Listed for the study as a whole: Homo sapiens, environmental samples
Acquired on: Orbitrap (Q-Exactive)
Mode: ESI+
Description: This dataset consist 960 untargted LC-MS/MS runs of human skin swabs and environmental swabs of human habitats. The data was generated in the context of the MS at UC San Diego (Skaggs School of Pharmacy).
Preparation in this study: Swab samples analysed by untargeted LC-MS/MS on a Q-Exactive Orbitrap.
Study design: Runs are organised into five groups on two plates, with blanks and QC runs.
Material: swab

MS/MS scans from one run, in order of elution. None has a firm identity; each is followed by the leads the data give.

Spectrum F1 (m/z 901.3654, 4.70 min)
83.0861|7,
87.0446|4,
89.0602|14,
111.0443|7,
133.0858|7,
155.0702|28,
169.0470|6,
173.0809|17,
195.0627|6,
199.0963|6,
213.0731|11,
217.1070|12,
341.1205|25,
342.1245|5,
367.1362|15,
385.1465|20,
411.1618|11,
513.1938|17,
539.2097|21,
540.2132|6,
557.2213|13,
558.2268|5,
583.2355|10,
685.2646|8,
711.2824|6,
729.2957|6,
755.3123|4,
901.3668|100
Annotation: Mass differences fit C6H10O4 to 755.3123. Fragments with one fitting formula: 111.0443 C6H7O2+, 89.0602 C4H9O2+, 87.0446 C4H7O2+, 83.0861 C6H11+. No formula scored well. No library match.

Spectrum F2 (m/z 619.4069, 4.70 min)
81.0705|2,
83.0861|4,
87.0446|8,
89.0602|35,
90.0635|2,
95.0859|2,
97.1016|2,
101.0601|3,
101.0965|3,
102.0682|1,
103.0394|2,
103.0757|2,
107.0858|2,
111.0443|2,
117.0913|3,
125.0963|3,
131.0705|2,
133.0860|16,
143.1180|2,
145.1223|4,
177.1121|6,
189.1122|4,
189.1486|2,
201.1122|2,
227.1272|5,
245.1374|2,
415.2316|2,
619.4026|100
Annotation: Fragments with one fitting formula: 131.0705 C6H11O3+, 125.0963 C8H13O+, 117.0913 C6H13O2+, 111.0443 C6H7O2+, 103.0394 C4H7O3+, 101.0965 C6H13O+, 101.0601 C5H9O2+, 97.1016 C7H13+, 95.0859 C7H11+, 89.0602 C4H9O2+, 87.0446 C4H7O2+, 83.0861 C6H11+. Candidate ion formulas, none certain: C32H59O11+ 0.23; C33H55N4O7+ 0.14. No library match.

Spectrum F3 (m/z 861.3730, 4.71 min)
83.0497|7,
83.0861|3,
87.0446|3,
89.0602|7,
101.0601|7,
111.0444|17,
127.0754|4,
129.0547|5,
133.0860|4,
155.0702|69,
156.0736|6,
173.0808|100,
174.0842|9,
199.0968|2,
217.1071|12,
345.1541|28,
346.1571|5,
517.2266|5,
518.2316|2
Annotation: Fragments with one fitting formula: 111.0444 C6H7O2+, 101.0601 C5H9O2+, 89.0602 C4H9O2+, 83.0497 C5H7O+. No formula scored well. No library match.

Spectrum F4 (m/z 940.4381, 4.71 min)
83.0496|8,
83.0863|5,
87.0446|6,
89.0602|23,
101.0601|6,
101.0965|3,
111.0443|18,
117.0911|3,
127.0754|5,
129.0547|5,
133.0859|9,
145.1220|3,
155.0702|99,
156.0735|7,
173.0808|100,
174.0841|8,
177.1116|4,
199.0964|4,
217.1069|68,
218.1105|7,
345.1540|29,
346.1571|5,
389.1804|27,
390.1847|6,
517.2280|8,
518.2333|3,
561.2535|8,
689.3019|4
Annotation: Fragments with one fitting formula: 111.0443 C6H7O2+, 101.0601 C5H9O2+, 89.0602 C4H9O2+, 87.0446 C4H7O2+, 83.0863 C6H11+, 83.0496 C5H7O+. No formula scored well. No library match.

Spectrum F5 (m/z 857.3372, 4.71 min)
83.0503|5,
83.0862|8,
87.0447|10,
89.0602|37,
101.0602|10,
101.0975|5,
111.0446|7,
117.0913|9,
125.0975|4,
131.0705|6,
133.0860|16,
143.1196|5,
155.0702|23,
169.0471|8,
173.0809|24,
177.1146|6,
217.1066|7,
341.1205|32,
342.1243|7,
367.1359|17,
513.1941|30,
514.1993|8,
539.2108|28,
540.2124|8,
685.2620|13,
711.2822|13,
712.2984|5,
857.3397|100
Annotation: Mass differences fit C6H10O4 to 711.2822. Fragments with one fitting formula: 131.0705 C6H11O3+, 117.0913 C6H13O2+, 111.0446 C6H7O2+, 101.0602 C5H9O2+, 89.0602 C4H9O2+, 87.0447 C4H7O2+, 83.0862 C6H11+. No formula scored well. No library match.

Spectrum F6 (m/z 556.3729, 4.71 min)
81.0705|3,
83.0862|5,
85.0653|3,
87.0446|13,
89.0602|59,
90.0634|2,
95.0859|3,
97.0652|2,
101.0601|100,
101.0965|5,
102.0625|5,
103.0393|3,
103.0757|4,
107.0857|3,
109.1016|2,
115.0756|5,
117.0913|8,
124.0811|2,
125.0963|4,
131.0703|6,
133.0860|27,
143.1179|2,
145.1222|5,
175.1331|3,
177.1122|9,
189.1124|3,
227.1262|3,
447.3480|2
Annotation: Tentative composition C27H50N5O7+. This spectrum alone may not be enough to confirm it.
Peak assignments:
- 83.0862 C6H11+
- 87.0446 C4H7O2+
- 101.0601 C5H9O2+
- 101.0965 C6H13O+
- 115.0756 C6H11O2+
- 117.0913 C6H13O2+
- 125.0963 C8H13O+
- 131.0703 C6H11O3+
- 145.1222 C8H17O2+

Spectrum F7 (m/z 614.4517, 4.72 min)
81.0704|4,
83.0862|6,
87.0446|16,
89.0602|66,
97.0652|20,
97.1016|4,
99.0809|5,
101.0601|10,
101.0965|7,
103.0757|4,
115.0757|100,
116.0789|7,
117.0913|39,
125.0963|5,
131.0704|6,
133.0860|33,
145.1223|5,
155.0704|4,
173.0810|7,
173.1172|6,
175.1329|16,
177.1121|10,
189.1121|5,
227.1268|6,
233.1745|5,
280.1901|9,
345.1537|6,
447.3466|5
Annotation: Fragments with one fitting formula: 125.0963 C8H13O+, 117.0913 C6H13O2+, 115.0757 C6H11O2+, 101.0965 C6H13O+, 101.0601 C5H9O2+, 97.0652 C6H9O+, 89.0602 C4H9O2+, 87.0446 C4H7O2+, 83.0862 C6H11+. No formula scored well. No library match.

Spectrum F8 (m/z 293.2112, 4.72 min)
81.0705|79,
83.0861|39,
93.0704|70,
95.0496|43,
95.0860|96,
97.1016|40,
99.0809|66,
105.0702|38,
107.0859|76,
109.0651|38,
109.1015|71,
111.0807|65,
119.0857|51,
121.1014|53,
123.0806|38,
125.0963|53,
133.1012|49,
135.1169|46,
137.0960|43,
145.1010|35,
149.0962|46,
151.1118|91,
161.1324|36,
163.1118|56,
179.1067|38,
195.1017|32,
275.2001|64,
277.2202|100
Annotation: Mass differences fit H2O to 275.2001. Fragments with one fitting formula: 161.1324 C12H17+, 145.1010 C11H13+, 135.1169 C10H15+, 125.0963 C8H13O+, 123.0806 C8H11O+, 121.1014 C9H13+, 119.0857 C9H11+, 111.0807 C7H11O+, 109.1015 C8H13+, 109.0651 C7H9O+, 107.0859 C8H11+, 105.0702 C8H9+, 99.0809 C6H11O+, 97.1016 C7H13+, 95.0860 C7H11+, 95.0496 C6H7O+, 93.0704 C7H9+, 83.0861 C6H11+, 81.0705 C6H9+. No formula scored well. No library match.

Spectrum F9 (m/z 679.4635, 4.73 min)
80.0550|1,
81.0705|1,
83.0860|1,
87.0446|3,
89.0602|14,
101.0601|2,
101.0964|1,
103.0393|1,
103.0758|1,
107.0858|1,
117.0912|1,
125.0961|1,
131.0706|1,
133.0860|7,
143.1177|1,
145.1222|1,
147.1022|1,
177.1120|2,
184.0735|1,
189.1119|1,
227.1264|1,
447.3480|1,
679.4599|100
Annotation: [M+Na]+ of C33H68O12; best candidate, uncertain: PPG (11), CC(O)COC(C)COC(C)COC(C)COC(C)COC(C)COC(C)COC(C)COC(C)COC(C)COC(C)CO. Another ion of the same compound would help confirm this.
Peak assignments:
- 81.0705 C6H9+
- 83.0860 C6H11+
- 87.0446 C4H7O2+
- 89.0602 C4H9O2+
- 101.0601 C5H9O2+
- 101.0964 C6H13O+
- 103.0393 C4H7O3+
- 103.0758 C5H11O2+
- 117.0912 C6H13O2+
- 131.0706 C6H11O3+
- 145.1222 C8H17O2+
- 147.1022 C7H15O3+
- 227.1264 C10H20NaO4+
- 679.4599 C33H68NaO12+ (precursor)

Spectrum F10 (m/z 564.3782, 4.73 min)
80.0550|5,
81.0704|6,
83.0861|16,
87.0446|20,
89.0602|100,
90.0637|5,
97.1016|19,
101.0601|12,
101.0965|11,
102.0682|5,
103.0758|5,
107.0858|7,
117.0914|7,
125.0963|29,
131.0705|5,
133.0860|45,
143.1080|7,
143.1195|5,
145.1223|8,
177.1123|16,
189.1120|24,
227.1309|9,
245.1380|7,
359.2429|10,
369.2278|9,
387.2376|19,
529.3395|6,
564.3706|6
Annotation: Fragments with one fitting formula: 131.0705 C6H11O3+, 125.0963 C8H13O+, 117.0914 C6H13O2+, 107.0858 C8H11+, 103.0758 C5H11O2+, 101.0965 C6H13O+, 101.0601 C5H9O2+, 97.1016 C7H13+, 89.0602 C4H9O2+, 87.0446 C4H7O2+, 83.0861 C6H11+, 81.0704 C6H9+. No formula scored well. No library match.

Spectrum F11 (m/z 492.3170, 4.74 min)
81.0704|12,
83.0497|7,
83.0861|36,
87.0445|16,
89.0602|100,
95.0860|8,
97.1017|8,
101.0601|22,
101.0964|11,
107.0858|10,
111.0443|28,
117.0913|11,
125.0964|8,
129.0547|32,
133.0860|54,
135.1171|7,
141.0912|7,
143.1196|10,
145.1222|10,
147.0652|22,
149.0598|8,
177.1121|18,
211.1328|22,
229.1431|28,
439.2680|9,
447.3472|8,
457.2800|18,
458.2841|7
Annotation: Likely formula C24H42O9 ([M+NH4]+, ion C24H46NO9+). This scan alone may not settle the call.
Candidates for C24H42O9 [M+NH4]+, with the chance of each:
- O=C(O)CCCCC(=O)OCCCCCCOC(=O)CCCCC(=O)OCCCCCCO (in silico): 12%
- something else: 88%
Peak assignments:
- 81.0704 C6H9+
- 83.0497 C5H7O+
- 83.0861 C6H11+
- 87.0445 C4H7O2+
- 89.0602 C4H9O2+
- 95.0860 C7H11+
- 97.1017 C7H13+
- 101.0601 C5H9O2+
- 101.0964 C6H13O+
- 107.0858 C8H11+
- 111.0443 C6H7O2+
- 117.0913 C6H13O2+
- 125.0964 C8H13O+
- 129.0547 C6H9O3+
- 135.1171 C10H15+
- 141.0912 C8H13O2+
- 145.1222 C8H17O2+
- 147.0652 C6H11O4+
- 149.0598 C9H9O2+
- 211.1328 C12H19O3+
- 229.1431 C12H21O4+
- 439.2680 C24H39O7+ (loss of 2 H2O + NH3)
- 457.2800 C24H41O8+ (loss of H2O + NH3)

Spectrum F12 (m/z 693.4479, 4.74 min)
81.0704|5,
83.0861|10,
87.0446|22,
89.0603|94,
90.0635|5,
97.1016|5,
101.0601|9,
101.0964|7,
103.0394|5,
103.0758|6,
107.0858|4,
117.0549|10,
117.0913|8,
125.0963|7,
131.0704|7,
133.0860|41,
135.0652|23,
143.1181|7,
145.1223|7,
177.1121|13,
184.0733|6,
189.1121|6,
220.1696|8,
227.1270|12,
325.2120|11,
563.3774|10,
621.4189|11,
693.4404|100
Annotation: Fragments with one fitting formula: 143.1181 C7H15N2O+, 131.0704 C6H11O3+, 125.0963 C8H13O+, 117.0913 C6H13O2+, 117.0549 C5H9O3+, 103.0758 C5H11O2+, 103.0394 C4H7O3+, 101.0964 C6H13O+, 101.0601 C5H9O2+, 97.1016 C7H13+, 89.0603 C4H9O2+, 87.0446 C4H7O2+, 83.0861 C6H11+, 81.0704 C6H9+. No formula scored well. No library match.

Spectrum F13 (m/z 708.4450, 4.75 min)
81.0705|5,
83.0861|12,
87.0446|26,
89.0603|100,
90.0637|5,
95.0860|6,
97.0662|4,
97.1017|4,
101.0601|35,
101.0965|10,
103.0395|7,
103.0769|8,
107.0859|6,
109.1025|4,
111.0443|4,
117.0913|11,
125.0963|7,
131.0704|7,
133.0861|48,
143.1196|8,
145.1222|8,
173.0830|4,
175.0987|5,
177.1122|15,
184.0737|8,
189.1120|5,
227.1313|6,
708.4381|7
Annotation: Fragments with one fitting formula: 125.0963 C8H13O+, 117.0913 C6H13O2+, 107.0859 C8H11+, 103.0395 C4H7O3+, 101.0965 C6H13O+, 101.0601 C5H9O2+, 95.0860 C7H11+, 89.0603 C4H9O2+, 87.0446 C4H7O2+, 83.0861 C6H11+, 81.0705 C6H9+. Candidate ion formulas, none certain: C35H67NO11P+ 0.44. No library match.

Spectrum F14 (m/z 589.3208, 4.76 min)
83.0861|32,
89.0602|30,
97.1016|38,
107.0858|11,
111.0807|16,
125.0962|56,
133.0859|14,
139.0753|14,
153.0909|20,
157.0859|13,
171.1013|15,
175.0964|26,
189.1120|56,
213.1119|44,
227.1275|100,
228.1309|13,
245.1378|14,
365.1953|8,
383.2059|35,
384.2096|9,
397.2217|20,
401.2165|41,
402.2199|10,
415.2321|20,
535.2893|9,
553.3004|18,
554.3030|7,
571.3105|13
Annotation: Tentative composition C29H49O12+.
Peak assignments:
- 83.0861 C6H11+
- 89.0602 C4H9O2+
- 97.1016 C7H13+
- 107.0858 C8H11+
- 111.0807 C7H11O+
- 125.0962 C8H13O+
- 139.0753 C8H11O2+
- 153.0909 C9H13O2+
- 157.0859 C8H13O3+
- 171.1013 C9H15O3+
- 175.0964 C8H15O4+
- 189.1120 C9H17O4+
- 213.1119 C11H17O4+
- 227.1275 C12H19O4+
- 245.1378 C12H21O5+
- 365.1953 C20H29O6+
- 383.2059 C20H31O7+
- 397.2217 C21H33O7+
- 401.2165 C20H33O8+
- 415.2321 C21H35O8+
- 535.2893 C29H43O9+ (loss of 3 H2O)
- 553.3004 C29H45O10+ (loss of 2 H2O)
- 571.3105 C29H47O11+ (loss of H2O)

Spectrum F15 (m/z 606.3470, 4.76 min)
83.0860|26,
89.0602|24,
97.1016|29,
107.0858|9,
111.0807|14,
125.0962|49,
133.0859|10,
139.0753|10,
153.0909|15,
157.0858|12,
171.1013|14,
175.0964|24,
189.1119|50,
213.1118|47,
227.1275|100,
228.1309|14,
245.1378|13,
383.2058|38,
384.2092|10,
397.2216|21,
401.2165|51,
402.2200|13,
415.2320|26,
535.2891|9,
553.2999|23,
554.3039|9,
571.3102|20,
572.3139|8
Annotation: Tentative composition C29H52NO12+.
Peak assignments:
- 83.0860 C6H11+
- 89.0602 C4H9O2+
- 97.1016 C7H13+
- 107.0858 C8H11+
- 111.0807 C7H11O+
- 125.0962 C8H13O+
- 139.0753 C8H11O2+
- 153.0909 C9H13O2+
- 157.0858 C8H13O3+
- 171.1013 C9H15O3+
- 175.0964 C8H15O4+
- 189.1119 C9H17O4+
- 213.1118 C11H17O4+
- 227.1275 C12H19O4+
- 245.1378 C12H21O5+
- 383.2058 C20H31O7+
- 397.2216 C21H33O7+
- 401.2165 C20H33O8+
- 415.2320 C21H35O8+
- 535.2891 C29H43O9+ (loss of H9NO3)
- 553.2999 C29H45O10+ (loss of 2 H2O + NH3)
- 571.3102 C29H47O11+ (loss of H2O + NH3)

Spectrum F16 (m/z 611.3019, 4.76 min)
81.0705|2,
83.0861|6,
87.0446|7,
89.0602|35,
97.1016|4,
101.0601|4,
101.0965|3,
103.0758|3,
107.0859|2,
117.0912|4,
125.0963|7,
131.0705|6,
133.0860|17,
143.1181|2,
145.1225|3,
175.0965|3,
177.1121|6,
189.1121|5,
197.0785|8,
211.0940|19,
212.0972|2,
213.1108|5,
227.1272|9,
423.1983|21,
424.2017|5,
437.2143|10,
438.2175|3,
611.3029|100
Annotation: Tentative composition C29H48NaO12+.
Peak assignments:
- 81.0705 C6H9+
- 83.0861 C6H11+
- 87.0446 C4H7O2+
- 89.0602 C4H9O2+
- 97.1016 C7H13+
- 101.0601 C5H9O2+
- 101.0965 C6H13O+
- 103.0758 C5H11O2+
- 107.0859 C8H11+
- 117.0912 C6H13O2+
- 125.0963 C8H13O+
- 131.0705 C6H11O3+
- 145.1225 C8H17O2+
- 175.0965 C8H15O4+
- 189.1121 C9H17O4+
- 197.0785 C8H14NaO4+
- 211.0940 C9H16NaO4+
- 213.1108 C9H18NaO4+
- 227.1272 C12H19O4+
- 423.1983 C20H32NaO8+
- 437.2143 C21H34NaO8+
- 611.3029 C29H48NaO12+ (precursor)

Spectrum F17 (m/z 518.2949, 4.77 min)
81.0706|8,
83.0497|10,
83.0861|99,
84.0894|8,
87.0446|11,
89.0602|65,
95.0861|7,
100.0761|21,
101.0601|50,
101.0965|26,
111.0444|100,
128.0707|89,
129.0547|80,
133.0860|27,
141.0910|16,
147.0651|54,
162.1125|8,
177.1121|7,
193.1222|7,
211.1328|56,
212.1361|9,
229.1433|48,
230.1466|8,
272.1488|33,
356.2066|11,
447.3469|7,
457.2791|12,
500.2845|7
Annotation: Candidate ion formulas, none certain: C25H44NO10+ 0.84. Assuming C25H44NO10+: main product ions: 500.2845 C25H42NO9+, 457.2791 C24H41O8+, 356.2066 C18H30NO6+, 272.1488 C13H22NO5+, 229.1433 C12H21O4+, 211.1328 C12H19O3+, 193.1222 C12H17O2+, 162.1125 C7H16NO3+, 147.0651 C6H11O4+, 141.0910 C8H13O2+, 129.0547 C6H9O3+, 128.0707 C6H10NO2+, 111.0444 C6H7O2+, 101.0965 C6H13O+, 101.0601 C5H9O2+, 100.0761 C5H10NO+, 95.0861 C7H11+, 89.0602 C4H9O2+, 87.0446 C4H7O2+, 83.0861 C6H11+, 83.0497 C5H7O+, 81.0706 C6H9+. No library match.

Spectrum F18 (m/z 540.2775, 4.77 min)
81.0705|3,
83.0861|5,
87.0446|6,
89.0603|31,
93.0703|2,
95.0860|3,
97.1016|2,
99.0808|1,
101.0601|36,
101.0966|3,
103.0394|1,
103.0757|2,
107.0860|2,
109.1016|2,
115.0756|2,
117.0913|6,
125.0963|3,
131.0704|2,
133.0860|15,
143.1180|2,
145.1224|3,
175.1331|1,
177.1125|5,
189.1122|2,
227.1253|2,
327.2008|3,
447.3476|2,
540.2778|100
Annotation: Fragments with one fitting formula: 125.0963 C8H13O+, 117.0913 C6H13O2+, 115.0756 C6H11O2+, 109.1016 C8H13+, 107.0860 C8H11+, 103.0757 C5H11O2+, 101.0966 C6H13O+, 101.0601 C5H9O2+, 95.0860 C7H11+, 89.0603 C4H9O2+, 87.0446 C4H7O2+, 83.0861 C6H11+, 81.0705 C6H9+. No formula scored well. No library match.

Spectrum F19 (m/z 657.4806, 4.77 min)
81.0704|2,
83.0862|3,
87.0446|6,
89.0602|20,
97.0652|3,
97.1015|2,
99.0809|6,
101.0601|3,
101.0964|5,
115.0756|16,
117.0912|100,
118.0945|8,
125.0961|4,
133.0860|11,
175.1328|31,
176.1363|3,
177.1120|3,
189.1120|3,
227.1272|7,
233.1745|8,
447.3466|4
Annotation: Likely PPG (11), CC(O)COC(C)COC(C)COC(C)COC(C)COC(C)COC(C)COC(C)COC(C)COC(C)COC(C)CO (C33H68O12, [M+H]+). Likely class: Organooxygen compounds. This scan alone may not settle the call.
Candidates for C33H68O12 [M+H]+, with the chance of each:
- PPG (11), CC(O)COC(C)COC(C)COC(C)COC(C)COC(C)COC(C)COC(C)COC(C)COC(C)COC(C)CO: 75%
- something else: 25%
Peak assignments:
- 87.0446 C4H7O2+
- 89.0602 C4H9O2+ (piece *COC(C)CO)
- 99.0809 C6H11O+
- 101.0964 C6H13O+
- 115.0756 C6H11O2+
- 117.0912 C6H13O2+
- 175.1328 C9H19O3+
- 233.1745 C12H25O4+
